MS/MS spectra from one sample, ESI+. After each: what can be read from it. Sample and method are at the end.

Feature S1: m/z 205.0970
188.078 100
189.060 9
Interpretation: Best ion formula, uncertain: C11H13N2O2+. Some main peaks are unassigned, so the spectrum may be mixed. Eluted at 24.0 min. Energy setting: 35.

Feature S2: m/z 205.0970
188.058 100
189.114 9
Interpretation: Best ion formula, uncertain: C11H13N2O2+. A better scan would help confirm this. Eluted at 23.9 min. Energy setting: 35.

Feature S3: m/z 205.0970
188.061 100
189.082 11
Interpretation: Best ion formula, uncertain: C11H13N2O2+. A better scan would help confirm this. Some main peaks are unassigned, so the spectrum may be mixed. Eluted at 23.9 min. Energy setting: 35.

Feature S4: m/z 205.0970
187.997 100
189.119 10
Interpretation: Best ion formula, uncertain: C11H13N2O2+. A better scan would help confirm this. Some main peaks are unassigned, so the spectrum may be mixed. Eluted at 23.9 min. Energy setting: 35.

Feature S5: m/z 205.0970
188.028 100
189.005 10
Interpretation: Best ion formula, uncertain: C11H13N2O2+. A better scan would help confirm this. Some main peaks are unassigned, so the spectrum may be mixed. Eluted at 23.9 min. Energy setting: 35.

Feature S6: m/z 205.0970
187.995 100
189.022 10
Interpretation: Best ion formula, uncertain: C11H13N2O2+. A better scan would help confirm this. Some main peaks are unassigned, so the spectrum may be mixed. Eluted at 23.9 min. Energy setting: 35.

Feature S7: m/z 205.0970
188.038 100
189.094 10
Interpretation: Best ion formula, uncertain: C11H13N2O2+. A better scan would help confirm this. Some main peaks are unassigned, so the spectrum may be mixed. Eluted at 23.9 min. Energy setting: 35.

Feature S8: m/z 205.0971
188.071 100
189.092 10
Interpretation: [M+H]+ of C11H12N2O2; a weak lead is Tryptophan, NC(Cc1c[nH]c2ccccc12)C(=O)O or something close to it. A better scan would help confirm this. Confidence 0.60. Eluted at 24.0 min. Energy setting: 35.
Structure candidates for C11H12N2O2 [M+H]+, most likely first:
- Tryptophan, NC(Cc1c[nH]c2ccccc12)C(=O)O: 0.38
- something else: 0.62
Peak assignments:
- m/z 188.071 C11H10NO2+

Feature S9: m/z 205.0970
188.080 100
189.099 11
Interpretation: Best ion formula, uncertain: C11H13N2O2+. A better scan would help confirm this. Some main peaks are unassigned, so the spectrum may be mixed. Eluted at 23.9 min. Energy setting: 35.

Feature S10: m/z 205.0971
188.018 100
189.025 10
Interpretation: Best ion formula, uncertain: C11H13N2O2+. A better scan would help confirm this. Some main peaks are unassigned, so the spectrum may be mixed. Eluted at 24.0 min. Energy setting: 35.

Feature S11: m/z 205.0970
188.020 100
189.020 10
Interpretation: Best ion formula, uncertain: C11H13N2O2+. A better scan would help confirm this. Some main peaks are unassigned, so the spectrum may be mixed. Eluted at 23.9 min. Energy setting: 35.

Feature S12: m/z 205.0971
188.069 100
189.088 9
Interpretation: Best ion formula, uncertain: C11H13N2O2+. Confidence 0.66. Eluted at 24.0 min. Energy setting: 35.
Peak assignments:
- m/z 188.069 C11H10NO2+

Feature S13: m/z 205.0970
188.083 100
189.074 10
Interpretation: Best ion formula, uncertain: C11H13N2O2+. A better scan would help confirm this. Some main peaks are unassigned, so the spectrum may be mixed. Eluted at 24.0 min. Energy setting: 35.

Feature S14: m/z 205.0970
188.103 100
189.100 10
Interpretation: Best ion formula, uncertain: C11H13N2O2+. A better scan would help confirm this. Some main peaks are unassigned, so the spectrum may be mixed. Eluted at 24.0 min. Energy setting: 35.

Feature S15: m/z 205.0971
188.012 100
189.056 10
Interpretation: Best ion formula, uncertain: C11H13N2O2+. A better scan would help confirm this. Some main peaks are unassigned, so the spectrum may be mixed. Eluted at 23.8 min. Energy setting: 35.

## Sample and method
Listed for the study as a whole: Lotus japonicus, blank sample
Mass spectrometer: LTQ-FT (Thermo Fisher Scientific)
Sample: organism: Lotus japonicus; ecotype: MG-20; tissue: flower
Title: Lotus japonicus flower metabolite analysis
